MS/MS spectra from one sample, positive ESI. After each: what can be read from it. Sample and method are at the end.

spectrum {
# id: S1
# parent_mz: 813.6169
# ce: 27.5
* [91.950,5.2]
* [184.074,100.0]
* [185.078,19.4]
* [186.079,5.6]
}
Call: Likely the lipid PC 38:3 (C46H86NO8P, [M+H]+). What was isolated is the M+1 isotope of that ion. The spectrum may be mixed. Observed at 805 s.

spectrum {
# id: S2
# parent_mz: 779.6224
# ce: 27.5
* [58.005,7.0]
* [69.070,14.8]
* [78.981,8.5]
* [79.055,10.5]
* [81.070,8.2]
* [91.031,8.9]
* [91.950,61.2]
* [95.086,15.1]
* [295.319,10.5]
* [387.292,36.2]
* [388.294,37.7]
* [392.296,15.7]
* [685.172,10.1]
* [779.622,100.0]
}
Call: Low-mass fragments fit 95.086 C7H11+, 81.070 C6H9+, 79.055 C6H7+, 69.070 C5H9+. The spectrum may be mixed. Observed at 805 s.

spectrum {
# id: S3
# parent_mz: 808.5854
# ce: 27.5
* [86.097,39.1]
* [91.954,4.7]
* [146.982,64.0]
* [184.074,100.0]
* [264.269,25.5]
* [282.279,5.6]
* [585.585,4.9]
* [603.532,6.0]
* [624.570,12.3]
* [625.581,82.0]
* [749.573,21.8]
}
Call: Likely formula C46H82NO8P ([M+H]+, ion C46H83NO8P+). Class: Glycerophospholipids. This scan alone may not settle the call. The spectrum may be mixed. Observed at 807 s.

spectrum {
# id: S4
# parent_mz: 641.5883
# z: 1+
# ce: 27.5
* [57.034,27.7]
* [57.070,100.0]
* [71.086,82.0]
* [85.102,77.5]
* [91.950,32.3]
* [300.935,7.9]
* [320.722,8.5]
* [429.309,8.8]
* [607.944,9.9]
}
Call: Low-mass fragments fit 85.102 C6H13+, 71.086 C5H11+, 57.070 C4H9+, 57.034 C3H5O+. Ranked ion formulas (unconfirmed): C43H77O3+ 0.52. If right, neutral C43H76O3, [M+H]+. Observed at 807 s.

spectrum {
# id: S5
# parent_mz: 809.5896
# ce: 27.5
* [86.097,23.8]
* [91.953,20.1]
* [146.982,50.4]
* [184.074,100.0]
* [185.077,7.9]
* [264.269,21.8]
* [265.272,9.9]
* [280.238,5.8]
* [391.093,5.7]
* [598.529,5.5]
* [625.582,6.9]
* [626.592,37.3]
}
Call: A weak lead: PC 38:5, C46H82NO8P, [M+H]+. What was isolated is the M+1 isotope of that ion. The spectrum may be mixed. Observed at 807 s.

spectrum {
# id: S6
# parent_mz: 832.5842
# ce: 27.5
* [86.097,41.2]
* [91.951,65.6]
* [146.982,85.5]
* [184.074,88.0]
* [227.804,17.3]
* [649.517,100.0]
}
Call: Likely formula C46H84NO8P ([M+Na]+, ion C46H84NNaO8P+). Class: Glycerophospholipids. This scan alone may not settle the call. Observed at 807 s.

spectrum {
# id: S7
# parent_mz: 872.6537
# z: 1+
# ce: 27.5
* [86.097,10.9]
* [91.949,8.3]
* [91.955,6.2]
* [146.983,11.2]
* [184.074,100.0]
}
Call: Likely the lipid PC O-44:8 (C52H90NO7P, [M+H]+). This scan alone may not settle the call. Observed at 811 s.

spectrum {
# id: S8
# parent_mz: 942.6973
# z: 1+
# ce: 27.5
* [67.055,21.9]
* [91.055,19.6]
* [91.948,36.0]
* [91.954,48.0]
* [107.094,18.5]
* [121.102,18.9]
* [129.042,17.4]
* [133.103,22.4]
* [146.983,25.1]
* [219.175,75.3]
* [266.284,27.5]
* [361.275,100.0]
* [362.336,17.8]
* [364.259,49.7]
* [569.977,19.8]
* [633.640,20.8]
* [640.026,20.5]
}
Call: Low-mass fragments fit 133.103 C10H13+, 121.102 C9H13+, 91.055 C7H7+, 67.055 C5H7+. Observed at 811 s.

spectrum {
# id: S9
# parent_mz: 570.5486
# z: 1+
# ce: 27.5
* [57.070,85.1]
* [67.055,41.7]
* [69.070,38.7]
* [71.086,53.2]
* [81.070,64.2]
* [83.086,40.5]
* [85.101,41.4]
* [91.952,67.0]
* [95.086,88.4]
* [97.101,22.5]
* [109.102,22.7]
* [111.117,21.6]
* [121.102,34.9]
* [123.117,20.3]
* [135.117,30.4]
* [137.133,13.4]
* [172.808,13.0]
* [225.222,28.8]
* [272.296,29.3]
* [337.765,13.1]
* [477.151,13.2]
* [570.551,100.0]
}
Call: Low-mass fragments fit 95.086 C7H11+, 85.101 C6H13+, 83.086 C6H11+, 81.070 C6H9+, 71.086 C5H11+, 69.070 C5H9+, 67.055 C5H7+, 57.070 C4H9+. Observed at 813 s.

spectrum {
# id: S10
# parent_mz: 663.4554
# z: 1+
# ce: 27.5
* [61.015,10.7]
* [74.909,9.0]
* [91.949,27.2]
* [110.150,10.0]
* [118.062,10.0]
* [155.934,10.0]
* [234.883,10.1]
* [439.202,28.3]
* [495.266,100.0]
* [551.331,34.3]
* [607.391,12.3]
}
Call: Likely Tris(2,4-di-tert-butylphenyl)phosphate, CC(C)(C)c1ccc(OP(=O)(Oc2ccc(C(C)(C)C)cc2C(C)(C)C)Oc2ccc(C(C)(C)C)cc2C(C)(C)C)c(C(C)(C)C)c1 (C42H63O4P, [M+H]+). Observed at 813 s.
Possible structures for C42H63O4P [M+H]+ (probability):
0.74 Tris(2,4-di-tert-butylphenyl)phosphate, CC(C)(C)c1ccc(OP(=O)(Oc2ccc(C(C)(C)C)cc2C(C)(C)C)Oc2ccc(C(C)(C)C)cc2C(C)(C)C)c(C(C)(C)C)c1
0.04 tris(3,5-ditert-butylphenyl) phosphate, CC(C)(C)c1cc(OP(=O)(Oc2cc(C(C)(C)C)cc(C(C)(C)C)c2)Oc2cc(C(C)(C)C)cc(C(C)(C)C)c2)cc(C(C)(C)C)c1
0.22 something else

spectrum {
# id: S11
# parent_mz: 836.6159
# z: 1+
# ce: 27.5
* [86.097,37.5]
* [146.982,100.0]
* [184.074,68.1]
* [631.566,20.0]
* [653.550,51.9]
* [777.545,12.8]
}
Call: Neutral losses: C3H9N to 777.545. Ion formula probably C46H88NNaO8P+. Class: Glycerophospholipids. Observed at 816 s.

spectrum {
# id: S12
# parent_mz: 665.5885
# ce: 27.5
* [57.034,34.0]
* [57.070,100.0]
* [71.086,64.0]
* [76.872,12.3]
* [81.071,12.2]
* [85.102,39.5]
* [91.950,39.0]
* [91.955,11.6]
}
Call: Low-mass fragments fit 85.102 C6H13+, 81.071 C6H9+, 71.086 C5H11+, 57.070 C4H9+, 57.034 C3H5O+. Ranked ion formulas (unconfirmed): C45H77O3+ 0.59. If right, neutral C45H76O3, [M+H]+. Observed at 817 s.

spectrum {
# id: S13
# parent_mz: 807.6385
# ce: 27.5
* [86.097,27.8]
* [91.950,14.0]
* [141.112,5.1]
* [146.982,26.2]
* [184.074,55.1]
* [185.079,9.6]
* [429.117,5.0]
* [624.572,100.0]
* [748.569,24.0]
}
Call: Neutral losses: C3H9N to 748.569. A weak lead: SM 40:2;O2, C45H89N2O6P, [M+Na]+. Observed at 820 s.

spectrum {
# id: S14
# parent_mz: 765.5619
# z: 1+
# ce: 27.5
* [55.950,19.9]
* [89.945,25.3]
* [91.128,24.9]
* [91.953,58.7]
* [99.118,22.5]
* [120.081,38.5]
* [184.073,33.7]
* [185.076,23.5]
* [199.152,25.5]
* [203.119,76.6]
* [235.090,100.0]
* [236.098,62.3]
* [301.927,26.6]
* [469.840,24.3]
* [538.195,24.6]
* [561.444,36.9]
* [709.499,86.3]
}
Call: Neutral losses: C4H8 to 709.499. Low-mass fragments fit 120.081 C8H10N+, 99.118 C7H15+. Observed at 820 s.

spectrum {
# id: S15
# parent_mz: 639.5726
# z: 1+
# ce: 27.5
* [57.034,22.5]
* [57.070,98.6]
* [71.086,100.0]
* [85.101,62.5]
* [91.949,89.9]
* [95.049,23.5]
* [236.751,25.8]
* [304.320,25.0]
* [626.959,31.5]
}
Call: Low-mass fragments fit 85.101 C6H13+, 71.086 C5H11+, 57.070 C4H9+, 57.034 C3H5O+. Observed at 820 s.

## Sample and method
Organism or sample type: Mus musculus
Instrument: Thermo Q Exactive Orbitrap
Study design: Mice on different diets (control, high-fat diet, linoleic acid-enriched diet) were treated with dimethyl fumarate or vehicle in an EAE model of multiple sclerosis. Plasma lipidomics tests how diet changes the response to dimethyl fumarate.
Sample metadata: medium: high-fat diet; treatment: dimethyl fumarate; material: blood plasma; sample source: Plasma
Study: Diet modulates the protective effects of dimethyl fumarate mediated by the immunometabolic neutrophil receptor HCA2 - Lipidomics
